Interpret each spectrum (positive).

dict(spectrum_id=1, prec_mz=344.2281, energy=50, m_z=[89.060,85.028,130.065,95.085,168.065,88.039,56.965,121.028,133.086,91.054], intensity=[1000,124,98,97,96,77,67,63,62,61], ann=["C4H9O2+ (*CCOCCO)","C4H5O2+","","C7H11+","C8H10NO3+","","","C7H5O2+","C6H13O3+ (*CCOCCOCCO)","C7H7+"])
[M+NH4]+ of C14H30O8, probably heptaethylene glycol, OCCOCCOCCOCCOCCOCCOCCO.
Candidates for C14H30O8 [M+NH4]+, with the chance of each: heptaethylene glycol, OCCOCCOCCOCCOCCOCCOCCO, p=0.86; other, p=0.14

dict(spectrum_id=2, prec_mz=344.2279, energy=50, m_z=[89.060,234.101,216.091,85.029,56.965,87.044,133.086,137.096,260.059,95.085], intensity=[1000,140,134,70,57,50,45,45,34,33], ann=["C4H9O2+","","","C4H5O2+","","C4H7O2+","C6H13O3+","C9H13O+","",""])
[M+NH4]+ of C14H30O8; best candidate, uncertain: heptaethylene glycol, OCCOCCOCCOCCOCCOCCOCCO. Likely class: Organooxygen compounds.
Candidates for C14H30O8 [M+NH4]+, with the chance of each: heptaethylene glycol, OCCOCCOCCOCCOCCOCCOCCO, p=0.62; other, p=0.38

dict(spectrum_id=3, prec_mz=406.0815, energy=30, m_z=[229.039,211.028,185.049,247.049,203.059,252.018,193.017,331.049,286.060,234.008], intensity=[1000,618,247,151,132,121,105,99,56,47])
Probably not a sample metabolite as such: calcium adduct ion, CaC17H20NO8+. A better scan would help confirm this.

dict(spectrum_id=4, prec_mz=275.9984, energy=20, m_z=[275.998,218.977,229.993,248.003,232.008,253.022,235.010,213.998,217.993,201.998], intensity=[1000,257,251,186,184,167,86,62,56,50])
Neutral losses: CO to 248.003, CO2 to 232.008, CH2O2 to 229.993, C2H2O3 to 201.998. Formula candidates: C8H11BrN3O3+, score 0.22.

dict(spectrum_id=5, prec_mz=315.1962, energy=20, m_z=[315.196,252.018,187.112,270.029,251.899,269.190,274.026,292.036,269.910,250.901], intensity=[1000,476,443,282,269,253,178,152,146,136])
Best ion formula, uncertain: C20H27O3+. Much of the strong signal is not assigned to this ion.

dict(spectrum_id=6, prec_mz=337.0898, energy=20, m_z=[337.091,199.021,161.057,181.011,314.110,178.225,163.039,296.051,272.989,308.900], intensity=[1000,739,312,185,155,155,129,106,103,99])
Neutral losses: C6H8O6 to 161.057. Formula candidates: C14H18NaO8+, score 0.09.

dict(spectrum_id=7, prec_mz=374.0852, energy=20, m_z=[374.085,356.075,181.087,198.053,239.149,330.099,264.064,251.149,133.086,175.097], intensity=[1000,144,96,52,47,42,34,33,32,32], ann=["precursor","C16H15NNaO7+ (H2O lost)","C10H13O3+","C10H9NNaO2+","","","C14H11NNaO3+","","C6H13O3+",""])
Best ion formula, uncertain: C16H17NNaO8+.

dict(spectrum_id=8, prec_mz=374.0865, energy=20, m_z=[374.086,181.086,356.075,330.099,239.149,89.060,264.064,251.149,198.121,144.045], intensity=[1000,156,136,62,58,42,40,40,33,31], ann=["precursor","C10H13O3+","C16H15NNaO7+ (H2O lost)","","","C4H9O2+","C14H11NNaO3+","","","C9H6NO+"])
Best ion formula, uncertain: C16H17NNaO8+. A better scan would help confirm this.

dict(spectrum_id=9, prec_mz=378.1693, energy=20, m_z=[201.124,229.119,150.059,250.001,86.097,104.053,183.113,378.172,324.975,213.793], intensity=[1000,329,281,79,69,37,36,29,24,24], ann=["C9H17N2O3+","C10H17N2O4+","C5H12NO2S+","","C5H12N+","","","precursor","",""])
Tentatively Asp-Leu-Met, CSCCC(NC(=O)C(CC(C)C)NC(=O)C(N)CC(=O)O)C(=O)O or a related isomer (C15H27N3O6S, [M+H]+).
Candidates for C15H27N3O6S [M+H]+, with the chance of each: Asp-Leu-Met, CSCCC(NC(=O)C(CC(C)C)NC(=O)C(N)CC(=O)O)C(=O)O, p=0.18; Asp-Ile-Met, CCC(C)C(NC(=O)C(N)CC(=O)O)C(=O)NC(CCSC)C(=O)O, p=0.05; other, p=0.77

dict(spectrum_id=10, prec_mz=378.1698, energy=20, m_z=[201.124,229.119,150.059,130.066,86.097,183.114,104.053,355.035,202.124,355.198], intensity=[1000,283,219,110,78,36,32,26,25,24], ann=["C9H17N2O3+","C10H17N2O4+","C5H12NO2S+","C9H8N+","C5H12N+","","","","",""])
Tentatively Asp-Leu-Met, CSCCC(NC(=O)C(CC(C)C)NC(=O)C(N)CC(=O)O)C(=O)O or a related isomer (C15H27N3O6S, [M+H]+).
Candidates for C15H27N3O6S [M+H]+, with the chance of each: Asp-Leu-Met, CSCCC(NC(=O)C(CC(C)C)NC(=O)C(N)CC(=O)O)C(=O)O, p=0.18; Asp-Ile-Met, CCC(C)C(NC(=O)C(N)CC(=O)O)C(=O)NC(CCSC)C(=O)O, p=0.05; other, p=0.77

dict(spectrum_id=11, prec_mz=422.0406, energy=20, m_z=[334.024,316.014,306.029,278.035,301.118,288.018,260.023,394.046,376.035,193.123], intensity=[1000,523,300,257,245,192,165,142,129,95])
Neutral losses: CO to 394.046, CH2O2 to 376.035. Formula candidates: C16H18Cl2NO8+, score 0.10.

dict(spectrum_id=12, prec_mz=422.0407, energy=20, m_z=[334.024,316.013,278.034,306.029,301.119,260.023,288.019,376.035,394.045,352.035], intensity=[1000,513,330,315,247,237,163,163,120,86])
Neutral losses: CO to 394.045, CH2O2 to 376.035. Formula candidates: C14H18NO10P2+, score 0.14.

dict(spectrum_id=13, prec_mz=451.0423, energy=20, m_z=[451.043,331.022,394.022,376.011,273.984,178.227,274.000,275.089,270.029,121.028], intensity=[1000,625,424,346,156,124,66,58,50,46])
Neutral losses: C2H5NO2 to 376.011. Fragments with one fitting formula: 121.028 C7H5O2+.

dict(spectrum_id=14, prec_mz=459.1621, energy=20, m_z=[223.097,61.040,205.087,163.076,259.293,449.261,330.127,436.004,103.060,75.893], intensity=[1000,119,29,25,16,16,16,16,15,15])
Formula candidates: C19H27N2O11+, score 0.18.

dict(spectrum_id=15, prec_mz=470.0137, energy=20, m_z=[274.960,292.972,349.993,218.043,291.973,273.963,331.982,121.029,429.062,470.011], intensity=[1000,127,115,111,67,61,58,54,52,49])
Reads as inorganic or metal-containing ion.

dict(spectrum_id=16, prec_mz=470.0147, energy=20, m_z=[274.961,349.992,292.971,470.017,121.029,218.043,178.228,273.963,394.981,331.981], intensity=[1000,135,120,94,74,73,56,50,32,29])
Reads as inorganic or metal-containing ion.

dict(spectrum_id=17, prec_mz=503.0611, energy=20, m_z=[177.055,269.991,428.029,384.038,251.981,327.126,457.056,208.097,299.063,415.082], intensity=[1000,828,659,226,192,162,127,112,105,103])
Neutral losses: CH2O2 to 457.056, C2H5NO2 to 428.029.

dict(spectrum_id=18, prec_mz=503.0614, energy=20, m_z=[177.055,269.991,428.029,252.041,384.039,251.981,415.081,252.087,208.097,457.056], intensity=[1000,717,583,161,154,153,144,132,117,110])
Neutral losses: CH2O2 to 457.056, C2H5NO2 to 428.029. Formula candidates: C18H19N2O13S+, score 0.13.

dict(spectrum_id=19, prec_mz=525.1484, energy=20, m_z=[274.069,177.054,178.227,273.962,393.154,349.184,269.723,248.158,496.175,128.105], intensity=[1000,70,57,36,23,19,19,18,18,18], ann=["C12H13NNaO5+","C10H9O3+","","","","","","","",""])
Best ion formula, uncertain: C24H26N2NaO10+. Likely class: Carboxylic acids and derivatives. Another ion of the same compound would help confirm this.

dict(spectrum_id=20, prec_mz=525.1489, energy=20, m_z=[274.069,177.055,178.228,273.961,114.066,276.748,476.535,515.163,285.745,163.173], intensity=[1000,53,43,23,20,19,19,18,18,18], ann=["C12H13NNaO5+","C10H9O3+","","","","","","","",""])
Best ion formula, uncertain: C24H26N2NaO10+. Another ion of the same compound would help confirm this.

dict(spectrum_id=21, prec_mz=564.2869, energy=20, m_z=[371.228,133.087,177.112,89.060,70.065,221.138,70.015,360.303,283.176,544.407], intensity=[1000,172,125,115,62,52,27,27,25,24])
Formula candidates: C22H46NO15+, score 0.61. Assuming C22H46NO15+: main product ions: 371.228 C16H35O9+, 221.138 C10H21O5+, 177.112 C8H17O4+, 133.087 C6H13O3+, 89.060 C4H9O2+.

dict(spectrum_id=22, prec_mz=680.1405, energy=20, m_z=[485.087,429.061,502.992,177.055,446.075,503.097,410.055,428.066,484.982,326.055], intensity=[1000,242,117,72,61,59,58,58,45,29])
Formula candidates: C28H30N3O15S+, score 0.21.

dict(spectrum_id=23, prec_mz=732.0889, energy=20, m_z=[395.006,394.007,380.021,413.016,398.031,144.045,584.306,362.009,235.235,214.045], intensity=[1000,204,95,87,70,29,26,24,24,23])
Formula candidates: C19H30N3O25S+, score 0.13.

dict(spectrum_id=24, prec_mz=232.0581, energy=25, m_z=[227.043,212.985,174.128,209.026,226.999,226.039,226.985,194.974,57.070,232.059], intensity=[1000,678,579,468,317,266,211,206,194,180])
Fragments with one fitting formula: 57.070 C4H9+.

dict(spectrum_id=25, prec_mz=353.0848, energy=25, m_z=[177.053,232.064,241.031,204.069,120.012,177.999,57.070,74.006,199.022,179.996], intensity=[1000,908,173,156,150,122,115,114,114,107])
Neutral losses: C6H8O6 to 177.053. Fragments with one fitting formula: 57.070 C4H9+.

dict(spectrum_id=26, prec_mz=425.1060, energy=25, m_z=[249.074,249.110,249.146,199.021,270.989,217.032,177.055,397.088,405.123,231.101], intensity=[1000,203,199,91,86,37,31,28,25,24], ann=["C11H14NaO5+","C12H18NaO4+","","C6H8NaO6+","","","","","",""])
Likely formula C17H22O11 ([M+Na]+, ion C17H22NaO11+).

dict(spectrum_id=27, prec_mz=344.2281, energy=60, m_z=[89.060,56.965,216.091,85.028,198.080,117.033,95.085,91.054,79.054,145.028], intensity=[1000,276,183,144,93,86,83,65,62,60], ann=["C4H9O2+","","","C4H5O2+","","C8H5O+","C7H11+","C7H7+","C6H7+",""])
[M+NH4]+ of C14H30O8; best candidate, uncertain: heptaethylene glycol, OCCOCCOCCOCCOCCOCCOCCO.
Candidates for C14H30O8 [M+NH4]+, with the chance of each: heptaethylene glycol, OCCOCCOCCOCCOCCOCCOCCO, p=0.62; 2-(1,1,12-trihydroperoxydodecoxy)ethanol, OCCOC(CCCCCCCCCCCOO)(OO)OO, p=0.05; 2-(1,2,12-trihydroperoxydodecan-2-yloxy)ethanol, OCCOC(CCCCCCCCCCOO)(COO)OO, p=0.05; other, p=0.28

dict(spectrum_id=28, prec_mz=344.2283, energy=60, m_z=[89.060,56.965,85.028,121.028,216.091,91.054,95.086,130.065,81.070,87.044], intensity=[1000,242,167,149,132,130,125,119,95,88], ann=["C4H9O2+","","C4H5O2+","C7H5O2+","","C7H7+","C7H11+","","C6H9+","C4H7O2+"])
[M+NH4]+ of C14H30O8; best candidate, uncertain: heptaethylene glycol, OCCOCCOCCOCCOCCOCCOCCO.
Candidates for C14H30O8 [M+NH4]+, with the chance of each: heptaethylene glycol, OCCOCCOCCOCCOCCOCCOCCO, p=0.62; 2-(1,1,12-trihydroperoxydodecoxy)ethanol, OCCOC(CCCCCCCCCCCOO)(OO)OO, p=0.07; other, p=0.31

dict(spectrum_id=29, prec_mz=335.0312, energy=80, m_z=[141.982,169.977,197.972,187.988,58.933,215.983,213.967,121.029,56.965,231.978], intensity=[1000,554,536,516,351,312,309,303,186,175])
Reads as inorganic or metal-containing ion.

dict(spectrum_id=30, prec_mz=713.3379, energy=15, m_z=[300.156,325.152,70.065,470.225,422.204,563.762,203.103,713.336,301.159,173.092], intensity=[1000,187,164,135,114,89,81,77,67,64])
Fragments with one fitting formula: 173.092 C7H13N2O3+, 70.065 C4H8N+.

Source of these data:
Source given for the study: Homo sapiens
Project: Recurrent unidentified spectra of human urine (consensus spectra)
